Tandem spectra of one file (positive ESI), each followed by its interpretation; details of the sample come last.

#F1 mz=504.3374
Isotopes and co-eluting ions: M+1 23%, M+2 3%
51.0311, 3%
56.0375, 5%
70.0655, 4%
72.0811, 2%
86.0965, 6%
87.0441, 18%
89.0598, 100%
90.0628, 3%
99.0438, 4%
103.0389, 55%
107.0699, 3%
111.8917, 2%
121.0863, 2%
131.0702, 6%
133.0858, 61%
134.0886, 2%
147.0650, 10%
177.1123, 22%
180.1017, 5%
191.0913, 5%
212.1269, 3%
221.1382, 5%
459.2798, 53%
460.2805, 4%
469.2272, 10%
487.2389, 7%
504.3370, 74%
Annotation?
Likely formula C22H46O11 ([M+NH4]+, ion C22H50NO11+). (p = 0.75). Retention time: 6.4 min. Energy setting: 30.
Peak formulas, by exact mass: m/z 504.3370 C22H50NO11+ precursor | m/z 459.2798 C20H43O11+ | m/z 221.1382 C10H21O5+ | m/z 191.0913 C8H15O5+ | m/z 180.1017 C10H14NO2+ | m/z 177.1123 C8H17O4+ | m/z 147.0650 C6H11O4+ | m/z 133.0858 C6H13O3+ | m/z 131.0702 C6H11O3+ | m/z 103.0389 C4H7O3+ | m/z 89.0598 C4H9O2+ | m/z 87.0441 C4H7O2+
Ranked candidates for C22H46O11 [M+NH4]+: CCOCCOCCOCCOCCOCCOCCOCCOCCOCCOCCO: 30% | not listed: 70%

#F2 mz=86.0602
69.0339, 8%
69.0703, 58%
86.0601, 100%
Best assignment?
Composition C4H8NO+; not identified further. Possibly formed in the source. The spectrum may be mixed. Retention time: 6.5 min. Energy setting: 30.

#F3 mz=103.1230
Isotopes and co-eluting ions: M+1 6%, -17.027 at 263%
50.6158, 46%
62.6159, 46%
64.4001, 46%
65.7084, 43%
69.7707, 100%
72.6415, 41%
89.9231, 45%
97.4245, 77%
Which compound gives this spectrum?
Ion formula probably C5H15N2+. This ion alone may not settle the call. Much of the strong signal is not assigned to this ion. Retention time: 6.4 min. Energy setting: 30.

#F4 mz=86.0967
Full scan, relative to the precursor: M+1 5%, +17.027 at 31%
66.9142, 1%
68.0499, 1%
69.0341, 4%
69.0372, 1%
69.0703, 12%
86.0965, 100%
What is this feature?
Ion formula probably C5H12N+. Possibly formed in the source. (p = 0.74). Retention time: 6.4 min. Energy setting: 30.
Peak formulas, by exact mass: m/z 86.0965 C5H12N+ precursor | m/z 69.0703 C5H9+

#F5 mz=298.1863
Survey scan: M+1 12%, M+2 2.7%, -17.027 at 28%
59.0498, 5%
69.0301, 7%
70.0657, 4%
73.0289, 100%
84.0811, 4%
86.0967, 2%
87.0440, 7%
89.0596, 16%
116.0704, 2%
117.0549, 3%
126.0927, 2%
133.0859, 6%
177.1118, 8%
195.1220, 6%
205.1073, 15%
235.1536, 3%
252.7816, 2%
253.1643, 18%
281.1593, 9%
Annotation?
Tentatively COCCOCCOCCOCCOCCOC=O (C12H24O7, [M+NH4]+). Class: Carboxylic acids and derivatives. (p = 0.63). Retention time: 6.4 min. Energy setting: 30.
Peak formulas, by exact mass: m/z 281.1593 C12H25O7+ | m/z 253.1643 C11H25O6+ | m/z 205.1073 C9H17O5+ | m/z 195.1220 C8H19O5+ | m/z 177.1118 C8H17O4+ | m/z 133.0859 C6H13O3+ | m/z 89.0596 C4H9O2+ | m/z 87.0440 C4H7O2+ | m/z 73.0289 C3H5O2+ | m/z 59.0498 C3H7O+
Ranked candidates for C12H24O7 [M+NH4]+: COCCOCCOCCOCCOCCOC=O: 63% | O=CCOCCOCCOCCOCCOCCO: 6% | not listed: 31%

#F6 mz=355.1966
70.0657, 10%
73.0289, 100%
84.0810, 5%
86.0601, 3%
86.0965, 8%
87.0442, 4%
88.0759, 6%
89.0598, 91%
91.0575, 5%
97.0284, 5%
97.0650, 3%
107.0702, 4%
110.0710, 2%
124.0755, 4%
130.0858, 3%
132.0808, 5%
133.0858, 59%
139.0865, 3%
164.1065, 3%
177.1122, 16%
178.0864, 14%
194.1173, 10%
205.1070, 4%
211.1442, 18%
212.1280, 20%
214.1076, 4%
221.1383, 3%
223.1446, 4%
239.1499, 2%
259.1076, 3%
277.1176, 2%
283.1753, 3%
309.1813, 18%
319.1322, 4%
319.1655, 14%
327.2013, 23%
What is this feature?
Tentative formulas, best first: C15H31O9+ 0.58. If right, neutral C15H30O9, [M+H]+. Assuming C15H31O9+: assigned ions: 327.2013 C14H31O8+, 177.1122 C8H17O4+, 133.0858 C6H13O3+, 107.0702 C4H11O3+, 97.0284 C5H5O2+, 89.0598 C4H9O2+, 87.0442 C4H7O2+, 73.0289 C3H5O2+. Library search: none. The spectrum may be mixed. Retention time: 6.4 min. Energy setting: 30.

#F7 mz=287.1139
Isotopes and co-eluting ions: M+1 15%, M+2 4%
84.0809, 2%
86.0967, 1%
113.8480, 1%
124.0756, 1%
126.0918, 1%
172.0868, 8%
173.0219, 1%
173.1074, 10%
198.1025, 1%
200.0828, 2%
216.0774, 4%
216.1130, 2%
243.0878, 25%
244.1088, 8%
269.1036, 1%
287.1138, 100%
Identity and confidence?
Tentatively 10-(2-hydroxyethyl)-7,8-dimethylbenzo[g]pteridine-2,4-dione, Cc1cc2nc3c(=O)[nH]c(=O)nc-3n(CCO)c2cc1C (C14H14N4O3, [M+H]+). (p = 0.67). Retention time: 6.5 min. Energy setting: 30.
Peak formulas, by exact mass: m/z 287.1138 C14H15N4O3+ precursor | m/z 269.1036 C14H13N4O2+ | m/z 244.1088 C13H14N3O2+ | m/z 243.0878 C12H11N4O2+ | m/z 216.1130 C12H14N3O+ | m/z 216.0774 C11H10N3O2+ | m/z 198.1025 C12H12N3+ | m/z 173.1074 C11H13N2+ | m/z 172.0868 C10H10N3+ | m/z 124.0756 C7H10NO+ | m/z 84.0809 C5H10N+
Ranked candidates for C14H14N4O3 [M+H]+: 10-(2-hydroxyethyl)-7,8-dimethylbenzo[g]pteridine-2,4-dione, Cc1cc2nc3c(=O)[nH]c(=O)nc-3n(CCO)c2cc1C: 67% | not listed: 33%

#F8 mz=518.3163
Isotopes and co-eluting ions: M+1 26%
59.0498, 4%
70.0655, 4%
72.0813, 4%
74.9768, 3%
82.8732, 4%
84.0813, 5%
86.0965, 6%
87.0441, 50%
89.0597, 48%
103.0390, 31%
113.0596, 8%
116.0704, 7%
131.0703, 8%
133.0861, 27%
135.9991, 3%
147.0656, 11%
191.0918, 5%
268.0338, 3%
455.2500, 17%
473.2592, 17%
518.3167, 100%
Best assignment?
Likely formula C22H44O12 ([M+NH4]+, ion C22H48NO12+). (p = 0.88). Retention time: 6.5 min. Energy setting: 30.
Peak formulas, by exact mass: m/z 518.3167 C22H48NO12+ precursor | m/z 473.2592 C20H41O12+ | m/z 455.2500 C20H39O11+ | m/z 191.0918 C8H15O5+ | m/z 147.0656 C6H11O4+ | m/z 133.0861 C6H13O3+ | m/z 131.0703 C6H11O3+ | m/z 113.0596 C6H9O2+ | m/z 103.0390 C4H7O3+ | m/z 89.0597 C4H9O2+ | m/z 87.0441 C4H7O2+ | m/z 59.0498 C3H7O+
Ranked candidates for C22H44O12 [M+NH4]+: CCOC(=O)COCCOCCOCCOCCOCCOCCOCCOCCOCCO (in silico): 20% | COC(=O)CCOCCOCCOCCOCCOCCOCCOCCOCCOCCO: 3% | not listed: 77%

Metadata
Instrument: Thermo Scientific Q Exactive Plus
